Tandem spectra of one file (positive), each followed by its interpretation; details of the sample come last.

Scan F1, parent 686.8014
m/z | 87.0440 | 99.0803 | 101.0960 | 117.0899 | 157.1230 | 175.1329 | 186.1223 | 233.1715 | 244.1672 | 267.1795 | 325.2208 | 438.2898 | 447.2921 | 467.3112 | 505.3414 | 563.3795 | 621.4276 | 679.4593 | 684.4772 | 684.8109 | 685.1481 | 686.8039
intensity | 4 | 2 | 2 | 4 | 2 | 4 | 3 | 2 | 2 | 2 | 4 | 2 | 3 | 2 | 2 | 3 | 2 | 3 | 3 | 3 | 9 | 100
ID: By mass alone: 157.1230 C9H17O2+, 101.0960 C6H13O+, 87.0440 C4H7O2+. tR 613 s.

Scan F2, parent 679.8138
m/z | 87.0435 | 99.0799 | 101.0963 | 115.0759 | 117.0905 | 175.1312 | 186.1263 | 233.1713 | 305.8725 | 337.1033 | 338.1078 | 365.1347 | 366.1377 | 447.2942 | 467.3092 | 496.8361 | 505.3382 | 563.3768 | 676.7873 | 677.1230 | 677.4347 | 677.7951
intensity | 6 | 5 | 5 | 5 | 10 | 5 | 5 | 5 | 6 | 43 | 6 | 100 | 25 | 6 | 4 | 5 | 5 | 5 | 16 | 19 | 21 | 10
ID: By mass alone: 115.0759 C6H11O2+, 87.0435 C4H7O2+. tR 614 s.

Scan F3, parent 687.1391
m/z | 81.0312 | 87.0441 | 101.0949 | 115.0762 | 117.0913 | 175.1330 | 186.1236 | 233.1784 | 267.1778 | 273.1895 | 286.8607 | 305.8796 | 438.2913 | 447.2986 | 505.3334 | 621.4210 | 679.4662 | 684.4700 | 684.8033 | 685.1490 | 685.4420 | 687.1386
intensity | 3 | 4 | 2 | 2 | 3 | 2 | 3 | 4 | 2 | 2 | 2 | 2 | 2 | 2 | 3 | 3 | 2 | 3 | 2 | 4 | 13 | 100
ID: By mass alone: 117.0913 C6H13O2+, 87.0441 C4H7O2+. tR 614 s.

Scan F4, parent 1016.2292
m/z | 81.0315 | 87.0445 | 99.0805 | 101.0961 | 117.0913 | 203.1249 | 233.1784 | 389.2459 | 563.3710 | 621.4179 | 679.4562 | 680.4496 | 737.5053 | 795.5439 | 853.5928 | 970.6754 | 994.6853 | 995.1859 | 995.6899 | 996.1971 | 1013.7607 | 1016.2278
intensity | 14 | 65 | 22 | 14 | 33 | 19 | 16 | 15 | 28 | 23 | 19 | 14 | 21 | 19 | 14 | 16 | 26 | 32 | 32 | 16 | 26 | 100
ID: By mass alone: 117.0913 C6H13O2+, 101.0961 C6H13O+, 99.0805 C6H11O+, 87.0445 C4H7O2+. tR 614 s.

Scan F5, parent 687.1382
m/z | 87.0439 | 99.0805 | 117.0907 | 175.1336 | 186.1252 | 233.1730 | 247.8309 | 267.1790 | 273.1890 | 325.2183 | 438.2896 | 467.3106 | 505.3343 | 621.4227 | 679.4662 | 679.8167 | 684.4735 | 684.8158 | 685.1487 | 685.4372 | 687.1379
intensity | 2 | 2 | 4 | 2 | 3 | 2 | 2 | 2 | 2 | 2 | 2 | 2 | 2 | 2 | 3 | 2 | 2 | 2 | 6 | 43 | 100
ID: By mass alone: 99.0805 C6H11O+, 87.0439 C4H7O2+. tR 615 s.

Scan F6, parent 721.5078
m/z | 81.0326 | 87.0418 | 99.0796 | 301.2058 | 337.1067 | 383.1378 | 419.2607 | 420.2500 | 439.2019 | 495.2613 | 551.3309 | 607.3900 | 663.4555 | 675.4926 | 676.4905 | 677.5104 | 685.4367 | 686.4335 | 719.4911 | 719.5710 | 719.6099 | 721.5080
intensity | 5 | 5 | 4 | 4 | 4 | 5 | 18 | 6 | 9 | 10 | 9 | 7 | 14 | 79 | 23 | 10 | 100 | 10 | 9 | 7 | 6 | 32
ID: Ion formula probably C44H70N2O4P+. Another ion of the same compound would help confirm this. tR 615 s.

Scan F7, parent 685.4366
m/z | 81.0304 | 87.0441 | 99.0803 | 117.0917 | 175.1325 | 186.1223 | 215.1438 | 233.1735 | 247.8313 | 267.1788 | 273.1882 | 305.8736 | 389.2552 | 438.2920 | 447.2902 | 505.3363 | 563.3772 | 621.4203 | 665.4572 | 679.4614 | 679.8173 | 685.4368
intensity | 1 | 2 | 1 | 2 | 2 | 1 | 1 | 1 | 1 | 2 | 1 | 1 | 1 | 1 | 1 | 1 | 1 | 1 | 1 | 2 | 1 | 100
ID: Ion formula probably C42H63NaO4P+. Another ion of the same compound would help confirm this. tR 616 s.

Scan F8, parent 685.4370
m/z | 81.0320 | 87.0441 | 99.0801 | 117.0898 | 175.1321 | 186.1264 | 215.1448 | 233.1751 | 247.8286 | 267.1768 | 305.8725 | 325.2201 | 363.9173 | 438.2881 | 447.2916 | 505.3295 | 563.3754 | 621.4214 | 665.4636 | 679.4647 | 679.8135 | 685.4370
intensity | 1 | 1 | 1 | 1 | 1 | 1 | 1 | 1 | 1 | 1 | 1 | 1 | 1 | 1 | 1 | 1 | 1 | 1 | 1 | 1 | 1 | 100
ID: Ion formula probably C42H63NaO4P+. Another ion of the same compound would help confirm this. tR 617 s.

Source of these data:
Species: Homo sapiens
Acquired on: maXis
This injection: material: feces
Study: Danone fermentation study
Tags: fecal, fermentation, fermented foods
Repository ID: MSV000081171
